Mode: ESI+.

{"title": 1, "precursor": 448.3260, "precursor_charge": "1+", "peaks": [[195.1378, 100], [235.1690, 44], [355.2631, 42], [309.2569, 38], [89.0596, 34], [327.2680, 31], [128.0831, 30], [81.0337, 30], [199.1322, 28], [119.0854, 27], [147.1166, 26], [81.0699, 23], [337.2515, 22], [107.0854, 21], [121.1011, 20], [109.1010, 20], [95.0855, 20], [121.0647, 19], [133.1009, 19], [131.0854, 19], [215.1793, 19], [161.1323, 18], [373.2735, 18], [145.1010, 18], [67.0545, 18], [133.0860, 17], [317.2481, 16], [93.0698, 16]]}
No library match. No confident formula. By mass alone: 147.1166 C11H15+, 121.1011 C9H13+, 119.0854 C9H11+, 109.1010 C8H13+, 107.0854 C8H11+, 95.0855 C7H11+, 89.0596 C4H9O2+, 81.0699 C6H9+. Commonly read as 89.0596 (polyethylene glycol unit), though other structures fit. It comes off at 4.6 min.

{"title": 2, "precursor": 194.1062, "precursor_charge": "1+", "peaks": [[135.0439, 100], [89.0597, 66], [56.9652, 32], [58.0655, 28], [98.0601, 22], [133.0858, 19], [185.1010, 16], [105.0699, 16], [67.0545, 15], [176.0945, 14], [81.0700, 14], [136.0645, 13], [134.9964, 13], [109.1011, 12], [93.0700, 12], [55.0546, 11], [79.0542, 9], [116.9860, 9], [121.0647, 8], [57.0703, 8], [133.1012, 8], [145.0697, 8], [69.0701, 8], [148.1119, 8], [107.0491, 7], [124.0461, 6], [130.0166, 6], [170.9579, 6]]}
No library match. No confident formula. By mass alone: 148.1119 C10H14N+, 69.0701 C5H9+, 58.0655 C3H8N+, 57.0703 C4H9+, 55.0546 C4H7+. It comes off at 4.4 min.

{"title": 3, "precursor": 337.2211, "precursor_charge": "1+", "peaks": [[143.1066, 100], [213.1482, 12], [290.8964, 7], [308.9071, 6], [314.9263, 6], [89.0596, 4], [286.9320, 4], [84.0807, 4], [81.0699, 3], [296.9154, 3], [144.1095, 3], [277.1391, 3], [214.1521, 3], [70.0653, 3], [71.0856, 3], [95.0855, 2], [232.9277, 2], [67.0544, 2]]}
C16H33O7+; most likely C16H32O7 as [M+H]+. No structure assigned. Confidence 0.83. It comes off at 4.3 min.
Candidates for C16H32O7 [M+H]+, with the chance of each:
CCCCCC(=O)OCCOCCOCCOCCOCCO 0.14
CCOC(=O)CCCCCOCCOCCOCCOCCO 0.07
CCC(C)(C)C(=O)OCCOC(C)(C)OOC(C)(C)OCCO 0.03
none of these 0.76

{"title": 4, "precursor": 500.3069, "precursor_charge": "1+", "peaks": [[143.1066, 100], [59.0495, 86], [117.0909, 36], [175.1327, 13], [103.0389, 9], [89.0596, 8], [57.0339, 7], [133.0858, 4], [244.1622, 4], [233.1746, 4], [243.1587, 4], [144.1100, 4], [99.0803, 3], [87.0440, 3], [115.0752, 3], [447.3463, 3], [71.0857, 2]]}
Tentatively CCCCCC(=O)OCCOCCOCCOCCOCCOCCOCCOCC(=O)O (C22H42O11, [M+NH4]+). Confidence 0.52. It comes off at 4.5 min.
Candidates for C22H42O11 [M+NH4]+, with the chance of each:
CCCCCC(=O)OCCOCCOCCOCCOCCOCCOCCOCC(=O)O 0.52
none of these 0.48

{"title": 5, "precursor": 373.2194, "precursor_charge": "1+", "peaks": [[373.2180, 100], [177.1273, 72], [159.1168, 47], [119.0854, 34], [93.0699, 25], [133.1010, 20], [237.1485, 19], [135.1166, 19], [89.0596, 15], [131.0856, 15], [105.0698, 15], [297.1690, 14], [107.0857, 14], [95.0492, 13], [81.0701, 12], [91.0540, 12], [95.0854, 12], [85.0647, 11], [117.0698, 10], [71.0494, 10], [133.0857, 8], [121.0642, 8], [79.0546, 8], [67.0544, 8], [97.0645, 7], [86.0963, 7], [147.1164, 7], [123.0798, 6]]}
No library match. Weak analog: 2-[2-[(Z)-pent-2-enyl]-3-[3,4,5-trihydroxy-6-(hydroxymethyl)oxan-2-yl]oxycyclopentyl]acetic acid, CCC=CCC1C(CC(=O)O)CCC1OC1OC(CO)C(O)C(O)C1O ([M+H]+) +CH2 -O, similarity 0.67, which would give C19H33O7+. Formula candidates: C19H33O7+ (100% of fragment height); C17H34NaO7+ (100% of fragment height). Top candidate: [M+H]+ of C19H32O7. By mass alone: 159.1168 C12H15+, 135.1166 C10H15+, 131.0856 C10H11+, 119.0854 C9H11+, 107.0857 C8H11+, 105.0698 C8H9+, 93.0699 C7H9+, 89.0596 C4H9O2+. Commonly read as 89.0596 (polyethylene glycol unit), though other structures fit. It comes off at 4.7 min.

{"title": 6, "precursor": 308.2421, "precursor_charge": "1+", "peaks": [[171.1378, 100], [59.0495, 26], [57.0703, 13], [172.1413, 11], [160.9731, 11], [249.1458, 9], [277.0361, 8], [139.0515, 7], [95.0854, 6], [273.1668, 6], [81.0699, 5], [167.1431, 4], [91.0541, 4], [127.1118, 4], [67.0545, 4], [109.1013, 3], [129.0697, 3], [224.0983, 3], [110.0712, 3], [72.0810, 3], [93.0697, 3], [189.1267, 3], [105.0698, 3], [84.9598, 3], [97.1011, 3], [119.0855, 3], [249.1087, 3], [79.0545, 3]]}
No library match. No confident formula. By mass alone: 95.0854 C7H11+, 59.0495 C3H7O+, 57.0703 C4H9+. It comes off at 5.0 min.

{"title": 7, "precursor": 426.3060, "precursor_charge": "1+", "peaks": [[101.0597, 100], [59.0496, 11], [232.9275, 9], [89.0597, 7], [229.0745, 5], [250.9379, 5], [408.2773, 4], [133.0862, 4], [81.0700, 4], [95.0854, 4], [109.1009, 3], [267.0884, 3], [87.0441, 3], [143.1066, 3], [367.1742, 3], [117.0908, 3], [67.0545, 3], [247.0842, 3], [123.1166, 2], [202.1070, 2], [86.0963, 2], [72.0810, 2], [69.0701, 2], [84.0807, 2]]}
C20H44NO8+; most likely C20H40O8 as [M+NH4]+. No structure assigned. Class: Carboxylic acids and derivatives. Confidence 0.86. It comes off at 4.6 min.
Candidates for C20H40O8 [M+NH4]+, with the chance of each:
CC(=O)OCC(C)OCC(C)OCC(C)OCC(C)OCC(C)OCC(C)O (in silico) 0.11
CC(=O)OC(C)COC(C)COC(C)COC(C)COC(C)COC(C)CO (in silico) 0.03
none of these 0.86

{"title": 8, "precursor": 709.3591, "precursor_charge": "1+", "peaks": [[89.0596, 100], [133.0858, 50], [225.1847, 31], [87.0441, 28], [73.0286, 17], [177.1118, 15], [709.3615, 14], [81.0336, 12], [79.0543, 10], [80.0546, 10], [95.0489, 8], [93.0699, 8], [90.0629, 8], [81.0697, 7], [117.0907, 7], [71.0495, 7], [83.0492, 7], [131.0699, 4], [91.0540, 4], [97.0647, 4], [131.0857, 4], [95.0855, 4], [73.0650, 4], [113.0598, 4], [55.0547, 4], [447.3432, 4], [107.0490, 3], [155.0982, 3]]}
C31H58NaO16+; most likely C31H58O16 as [M+Na]+. No structure assigned. This ion alone may not settle the call. Confidence 0.89. It comes off at 4.2 min.

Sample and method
Species: Homo sapiens
Instrument: Q Exactive
Study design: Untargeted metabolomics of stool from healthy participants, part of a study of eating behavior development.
Material: stool
Extract: ethanol-water (9:1)
Method: C18 RP-UHPLC, Q Exactive, positive mode
Clinical group: healthy
Data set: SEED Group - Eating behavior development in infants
Keywords: Metabolomics
Accession: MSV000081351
